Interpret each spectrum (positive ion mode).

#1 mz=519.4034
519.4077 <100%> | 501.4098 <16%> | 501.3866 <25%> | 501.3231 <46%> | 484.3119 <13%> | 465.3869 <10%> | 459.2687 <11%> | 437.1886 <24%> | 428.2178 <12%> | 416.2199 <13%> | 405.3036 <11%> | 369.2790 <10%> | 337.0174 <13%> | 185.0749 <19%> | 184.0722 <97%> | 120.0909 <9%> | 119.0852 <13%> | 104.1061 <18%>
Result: Small ions: 119.0852 C9H11+, 104.1061 C5H14NO+. Commonly read as 104.1061 (choline), though other structures fit. Observed at 1.2 min.

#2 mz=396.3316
396.3305 <82%> C20H46NO6+ (precursor) | 379.3044 <100%> C20H43O6+ (NH3 lost) | 273.2451 <6%> | 263.1433 <4%> | 263.1276 <8%> | 239.1497 <24%> C10H23O6+ | 229.2145 <4%> | 207.1009 <10%> | 177.1157 <6%> | 135.0811 <9%> C9H11O+ | 133.0876 <12%> | 133.0640 <4%> C9H9O+ | 89.0608 <9%> | 85.0997 <5%>
Result: [M+NH4]+ of C20H42O6; a weak lead is 2-[2-[2-[2-(2-decoxyethoxy)ethoxy]ethoxy]ethoxy]ethanol, CCCCCCCCCCOCCOCCOCCOCCOCCO or something close to it. Observed at 1.2 min.
Chance of each structure for C20H42O6 [M+NH4]+: 2-[2-[2-[2-(2-decoxyethoxy)ethoxy]ethoxy]ethoxy]ethanol, CCCCCCCCCCOCCOCCOCCOCCOCCO: 60% | none of these: 40%

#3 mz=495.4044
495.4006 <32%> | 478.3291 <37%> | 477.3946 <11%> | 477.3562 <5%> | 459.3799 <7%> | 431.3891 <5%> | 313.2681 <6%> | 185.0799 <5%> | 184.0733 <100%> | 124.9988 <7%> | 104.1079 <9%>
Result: Precursor loses H2O to 477.3946. Small ions: 104.1079 C5H14NO+. Observed at 1.5 min.

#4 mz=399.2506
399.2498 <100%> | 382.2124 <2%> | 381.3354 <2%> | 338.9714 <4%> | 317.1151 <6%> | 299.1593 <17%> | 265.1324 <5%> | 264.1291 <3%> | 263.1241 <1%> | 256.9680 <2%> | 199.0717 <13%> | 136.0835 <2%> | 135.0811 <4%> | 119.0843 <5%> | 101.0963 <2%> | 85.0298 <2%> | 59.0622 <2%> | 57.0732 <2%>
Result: Ion formula probably C18H40O7P+. This scan alone may not settle the call. Observed at 1.1 min.

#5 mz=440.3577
440.3566 <100%> C22H50NO7+ (precursor) | 423.3305 <78%> C22H47O7+ (NH3 lost) | 423.2212 <6%> | 404.3528 <4%> | 387.3141 <4%> | 387.2887 <6%> | 283.1740 <16%> C12H27O7+ | 229.2131 <5%> | 177.1125 <4%> C8H17O4+ | 133.0843 <8%> | 89.0593 <4%> C4H9O2+
Result: Ion C22H50NO7+, likely [M+NH4]+ of C22H46O7; structure open. Likely class: Organooxygen compounds. This scan alone may not settle the call. Observed at 1.2 min.
Chance of each structure for C22H46O7 [M+NH4]+: CCCCCCCCCCOCCOCCOCCOCCOCCOCCO: 45% | CC(C)CCCCCCCOCCOCCOCCOCCOCCOCCO: 3% | CCCCCC(CCC)COCCOCCOCCOCCOCCOCCO: 3% | none of these: 49%

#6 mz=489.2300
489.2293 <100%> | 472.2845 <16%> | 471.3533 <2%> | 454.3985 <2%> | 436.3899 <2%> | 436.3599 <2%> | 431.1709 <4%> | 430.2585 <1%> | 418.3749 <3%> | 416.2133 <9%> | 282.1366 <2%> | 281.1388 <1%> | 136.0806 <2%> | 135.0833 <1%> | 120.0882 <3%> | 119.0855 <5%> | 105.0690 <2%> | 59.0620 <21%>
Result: Small ions: 119.0855 C9H11+, 105.0690 C8H9+. Observed at 1.3 min.

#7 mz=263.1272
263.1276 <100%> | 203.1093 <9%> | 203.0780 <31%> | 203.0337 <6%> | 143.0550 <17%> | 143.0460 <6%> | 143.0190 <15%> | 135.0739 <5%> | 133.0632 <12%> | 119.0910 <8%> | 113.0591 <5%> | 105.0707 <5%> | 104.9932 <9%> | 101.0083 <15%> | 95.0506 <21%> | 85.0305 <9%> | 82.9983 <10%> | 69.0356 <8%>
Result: Small ions: 105.0707 C8H9+. Observed at 1.1 min.

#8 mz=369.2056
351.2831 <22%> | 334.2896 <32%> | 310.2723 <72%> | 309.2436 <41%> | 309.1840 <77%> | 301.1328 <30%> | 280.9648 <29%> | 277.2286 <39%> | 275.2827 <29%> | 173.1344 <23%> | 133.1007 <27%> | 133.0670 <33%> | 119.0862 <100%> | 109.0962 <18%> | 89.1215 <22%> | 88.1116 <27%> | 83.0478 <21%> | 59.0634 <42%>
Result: Precursor loses C2H4O2 to 309.1840. Small ions: 133.1007 C10H13+, 119.0862 C9H11+, 88.1116 C5H14N+. Observed at 1.2 min.

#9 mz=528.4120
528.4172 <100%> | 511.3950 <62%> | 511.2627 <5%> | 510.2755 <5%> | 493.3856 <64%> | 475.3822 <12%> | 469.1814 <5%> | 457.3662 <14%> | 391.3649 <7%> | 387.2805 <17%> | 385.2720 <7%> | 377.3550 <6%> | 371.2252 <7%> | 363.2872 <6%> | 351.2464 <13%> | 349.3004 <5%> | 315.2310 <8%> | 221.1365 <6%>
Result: Unassigned. Observed at 1.2 min.

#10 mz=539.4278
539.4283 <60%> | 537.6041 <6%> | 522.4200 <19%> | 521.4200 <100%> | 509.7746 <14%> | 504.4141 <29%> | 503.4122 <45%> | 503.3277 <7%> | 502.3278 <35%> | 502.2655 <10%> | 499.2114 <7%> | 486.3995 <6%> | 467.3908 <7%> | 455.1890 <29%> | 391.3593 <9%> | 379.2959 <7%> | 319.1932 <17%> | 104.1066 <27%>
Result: Ion formula probably C32H59O6+. Observed at 1.4 min.

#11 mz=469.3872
469.3886 <100%> C28H53O5+ (precursor) | 451.3780 <10%> C28H51O4+ (H2O lost) | 433.3676 <59%> C28H49O3+ (2 H2O lost) | 415.3570 <59%> C28H47O2+ (3 H2O lost) | 405.3717 <3%> C27H49O2+ (CH2O2 + H2O lost) | 397.3503 <8%> | 367.3561 <10%> C24H47O2+ | 349.3486 <6%> | 349.1666 <3%> | 309.2417 <2%> C19H33O3+ | 291.2336 <9%>
Result: Ion C28H53O5+, likely [M+H]+ of C28H52O5; structure open. Observed at 1.5 min.

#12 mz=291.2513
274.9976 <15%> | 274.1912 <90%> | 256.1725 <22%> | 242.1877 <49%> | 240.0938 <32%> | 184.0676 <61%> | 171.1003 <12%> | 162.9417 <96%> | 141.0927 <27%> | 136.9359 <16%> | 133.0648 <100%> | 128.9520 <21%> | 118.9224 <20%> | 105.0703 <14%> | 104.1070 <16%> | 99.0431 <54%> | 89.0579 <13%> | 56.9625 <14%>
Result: No annotation. Observed at 1.2 min.

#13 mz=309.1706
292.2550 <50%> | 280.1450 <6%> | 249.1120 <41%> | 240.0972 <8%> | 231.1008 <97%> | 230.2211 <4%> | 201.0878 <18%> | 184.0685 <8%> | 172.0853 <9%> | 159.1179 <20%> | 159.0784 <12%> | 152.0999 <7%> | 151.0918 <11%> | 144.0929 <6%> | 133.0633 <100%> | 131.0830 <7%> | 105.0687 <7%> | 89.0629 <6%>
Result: Ion formula probably C17H25O5+. This scan alone may not settle the call. Observed at 1.2 min.

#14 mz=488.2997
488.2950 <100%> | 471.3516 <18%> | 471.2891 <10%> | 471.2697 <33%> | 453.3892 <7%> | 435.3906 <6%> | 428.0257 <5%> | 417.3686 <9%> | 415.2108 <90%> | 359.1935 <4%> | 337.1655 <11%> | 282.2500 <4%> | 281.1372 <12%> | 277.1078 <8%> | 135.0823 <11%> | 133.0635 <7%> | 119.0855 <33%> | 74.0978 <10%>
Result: Precursor loses NH3 to 471.2697. Small ions: 119.0855 C9H11+. Observed at 1.2 min.

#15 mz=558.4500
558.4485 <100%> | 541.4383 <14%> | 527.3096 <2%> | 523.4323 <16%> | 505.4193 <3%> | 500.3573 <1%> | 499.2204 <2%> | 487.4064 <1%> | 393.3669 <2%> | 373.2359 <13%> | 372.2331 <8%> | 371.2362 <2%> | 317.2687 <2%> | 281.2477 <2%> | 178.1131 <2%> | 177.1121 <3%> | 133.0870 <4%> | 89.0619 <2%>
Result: Ion formula C28H62NO9+; adduct and structure open. What was isolated is the M+2 isotope of that ion. Observed at 1.6 min.

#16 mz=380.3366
380.3364 <49%> C20H46NO5+ (precursor) | 363.3117 <73%> C20H43O5+ (NH3 lost) | 195.1227 <100%> C8H19O5+ | 177.1122 <6%> | 151.0979 <5%> | 133.0856 <18%> | 102.1285 <8%> | 89.0605 <18%>
Result: [M+NH4]+ of C20H42O5; probably 3,6,9,12-Tetraoxatetracosan-1-ol, CCCCCCCCCCCCOCCOCCOCCOCCO or a near isomer. Likely class: Organooxygen compounds. Observed at 1.8 min.
Chance of each structure for C20H42O5 [M+NH4]+: 3,6,9,12-Tetraoxatetracosan-1-ol, CCCCCCCCCCCCOCCOCCOCCOCCO: 79% | 2-[2-[2-[2-(3-methylundecoxy)ethoxy]ethoxy]ethoxy]ethanol, CCCCCCCCC(C)CCOCCOCCOCCOCCO: 4% | none of these: 17%

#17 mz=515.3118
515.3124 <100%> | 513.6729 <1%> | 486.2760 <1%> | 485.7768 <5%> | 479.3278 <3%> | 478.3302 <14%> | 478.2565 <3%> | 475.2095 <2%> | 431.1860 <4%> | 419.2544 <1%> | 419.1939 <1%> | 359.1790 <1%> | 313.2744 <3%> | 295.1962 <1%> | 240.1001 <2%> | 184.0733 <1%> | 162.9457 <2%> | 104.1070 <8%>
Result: Small ions: 104.1070 C5H14NO+. Commonly read as 104.1070 (choline), though other structures fit. Observed at 1.6 min.

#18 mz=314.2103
297.2436 <7%> | 279.2364 <5%> | 279.1746 <17%> C20H23O+ (H2O + NH3 lost) | 261.1641 <5%> C20H21+ (2 H2O + NH3 lost) | 249.1629 <8%> C19H21+ (CH7NO2 lost) | 119.0855 <100%> C9H11+ | 91.0541 <5%> C7H7+
Result: Ion C20H28NO2+, likely [M+NH4]+ of C20H24O2; structure open. Observed at 1.3 min.

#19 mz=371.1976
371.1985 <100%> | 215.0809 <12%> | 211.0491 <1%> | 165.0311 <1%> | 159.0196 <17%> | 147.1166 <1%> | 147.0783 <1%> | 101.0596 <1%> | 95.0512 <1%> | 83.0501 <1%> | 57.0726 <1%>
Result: Reads as metal adduct ion. Observed at 1.3 min.

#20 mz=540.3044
540.3068 <100%> C26H48NNaO7P+ (precursor) | 523.3867 <8%> | 522.4085 <3%> | 505.4362 <2%> | 505.3910 <8%> | 487.3806 <10%> | 482.3274 <6%> | 481.2338 <27%> C23H39NaO7P+ (C3H9N lost) | 480.3100 <2%> C23H47NO7P+ (C3HNa lost) | 477.4214 <3%> | 477.3959 <2%> | 477.3737 <3%> | 469.3615 <2%> | 335.2691 <2%> | 274.2731 <7%> C16H36NO2+ | 197.1838 <2%> | 146.9803 <2%> | 104.1062 <4%> C5H14NO+
Result: Tentatively the lipid LPC 18:3 (C26H48NO7P, [M+Na]+). The call may need more than this one scan. Observed at 1.1 min.

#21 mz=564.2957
564.2970 <65%> C33H42NO7+ (precursor) | 547.2676 <100%> C33H39O7+ (NH3 lost) | 529.4209 <4%> | 461.1962 <5%> C28H29O6+ | 413.1992 <11%> C27H27NO3+• | 279.1233 <9%> C15H19O5+ | 133.0656 <7%> | 119.0848 <30%> C9H11+
Result: Ion formula probably C33H42NO7+. Observed at 1.4 min.

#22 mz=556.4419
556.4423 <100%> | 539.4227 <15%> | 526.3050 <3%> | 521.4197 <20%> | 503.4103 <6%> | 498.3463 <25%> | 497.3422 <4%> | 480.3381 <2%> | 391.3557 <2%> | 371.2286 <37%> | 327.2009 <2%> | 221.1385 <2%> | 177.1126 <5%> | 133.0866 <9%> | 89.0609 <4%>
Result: [M+NH4]+ of C28H58O9; a weak lead is Octaethylene glycol monododecyl ether, CCCCCCCCCCCCOCCOCCOCCOCCOCCOCCOCCOCCO or something close to it. Observed at 1.6 min.

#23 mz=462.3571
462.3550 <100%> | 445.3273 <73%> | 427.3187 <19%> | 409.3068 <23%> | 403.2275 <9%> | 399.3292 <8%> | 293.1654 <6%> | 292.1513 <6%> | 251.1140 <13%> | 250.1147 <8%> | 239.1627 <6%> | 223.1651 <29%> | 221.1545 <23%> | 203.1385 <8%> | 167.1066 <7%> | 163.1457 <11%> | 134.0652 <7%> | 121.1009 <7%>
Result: Ion formula probably C28H48NO4+. This scan alone may not settle the call. Observed at 1.2 min.

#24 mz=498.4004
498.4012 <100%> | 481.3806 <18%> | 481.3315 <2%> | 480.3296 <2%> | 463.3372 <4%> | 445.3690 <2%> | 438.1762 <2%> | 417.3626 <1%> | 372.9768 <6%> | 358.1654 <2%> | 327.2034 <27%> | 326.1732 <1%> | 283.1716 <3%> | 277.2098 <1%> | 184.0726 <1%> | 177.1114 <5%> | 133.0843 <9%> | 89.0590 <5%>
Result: Ion formula C25H56NO8+; adduct and structure open. This scan alone may not settle the call. Observed at 1.3 min.

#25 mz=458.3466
458.3489 <100%> C25H48NO6+ (precursor) | 441.3185 <75%> C25H45O6+ (NH3 lost) | 441.2216 <5%> | 423.3603 <8%> | 423.3381 <7%> | 405.3327 <23%> | 387.3281 <5%> | 323.2543 <5%> | 315.1797 <38%> C16H27O6+ | 291.2330 <5%> | 281.2466 <8%> C18H33O2+ | 263.2328 <7%> | 247.2080 <6%> | 245.2271 <10%> C18H29+ | 209.1196 <6%> | 165.0929 <6%> | 133.0841 <5%> | 121.0646 <6%> C8H9O+
Result: Ion C25H48NO6+, likely [M+NH4]+ of C25H44O6; structure open. This scan alone may not settle the call. Observed at 1.5 min.
Chance of each structure for C25H44O6 [M+NH4]+: CCCCCCC(C)(C)c1ccc(OCCOCCOCCOCCOCCO)cc1: 36% | CCCCCCCCCc1ccc(OCCOCCOCCOCCOCCO)cc1: 4% | CCC(C)CCC(CC)c1ccc(OCCOCCOCCOCCOCCO)cc1: 3% | CCCCCC(C)(CC)c1ccc(OCCOCCOCCOCCOCCO)cc1: 3% | none of these: 54%

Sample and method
This injection: run type: pooled QC; method: reversed-phase LC-MS QTOF positive mode
Dataset: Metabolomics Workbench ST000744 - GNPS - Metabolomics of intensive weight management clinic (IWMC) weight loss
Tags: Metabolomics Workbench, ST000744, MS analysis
